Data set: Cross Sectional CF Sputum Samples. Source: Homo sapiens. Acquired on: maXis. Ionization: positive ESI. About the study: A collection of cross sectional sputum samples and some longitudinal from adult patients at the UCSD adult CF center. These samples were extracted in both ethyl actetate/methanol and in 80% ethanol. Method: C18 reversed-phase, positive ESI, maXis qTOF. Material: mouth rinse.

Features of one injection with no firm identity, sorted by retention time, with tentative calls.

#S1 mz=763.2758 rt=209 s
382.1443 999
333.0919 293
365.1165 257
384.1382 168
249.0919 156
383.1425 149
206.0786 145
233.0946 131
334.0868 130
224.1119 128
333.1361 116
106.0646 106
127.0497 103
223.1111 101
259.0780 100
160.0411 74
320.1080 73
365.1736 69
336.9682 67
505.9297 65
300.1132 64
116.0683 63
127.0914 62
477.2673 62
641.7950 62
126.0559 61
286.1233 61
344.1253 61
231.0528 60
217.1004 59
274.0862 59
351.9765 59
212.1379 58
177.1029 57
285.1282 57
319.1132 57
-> Possibly a dimer of the ion at 382.1443. By mass alone: 127.0497 C5H7N2O2+, 126.0559 C6H8NO2+, 106.0646 C7H8N+.

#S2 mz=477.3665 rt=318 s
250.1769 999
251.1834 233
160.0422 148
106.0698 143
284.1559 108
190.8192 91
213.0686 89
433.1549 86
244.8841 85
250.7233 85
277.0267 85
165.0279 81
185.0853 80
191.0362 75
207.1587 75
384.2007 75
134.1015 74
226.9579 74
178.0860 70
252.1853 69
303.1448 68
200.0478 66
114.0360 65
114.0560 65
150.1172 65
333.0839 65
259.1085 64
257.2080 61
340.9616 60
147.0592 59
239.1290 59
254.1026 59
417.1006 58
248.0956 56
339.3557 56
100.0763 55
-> By mass alone: 114.0560 C5H8NO2+, 100.0763 C5H10NO+.

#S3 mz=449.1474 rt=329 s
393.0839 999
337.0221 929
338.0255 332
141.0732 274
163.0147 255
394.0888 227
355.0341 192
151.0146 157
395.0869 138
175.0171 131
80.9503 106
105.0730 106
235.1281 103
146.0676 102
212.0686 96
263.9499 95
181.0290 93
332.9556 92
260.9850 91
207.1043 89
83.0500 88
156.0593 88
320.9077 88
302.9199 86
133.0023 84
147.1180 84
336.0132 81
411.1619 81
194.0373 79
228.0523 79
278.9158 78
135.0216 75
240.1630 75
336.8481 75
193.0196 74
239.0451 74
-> Neutral losses: C4H8 to 393.0839. By mass alone: 83.0500 C5H7O+.
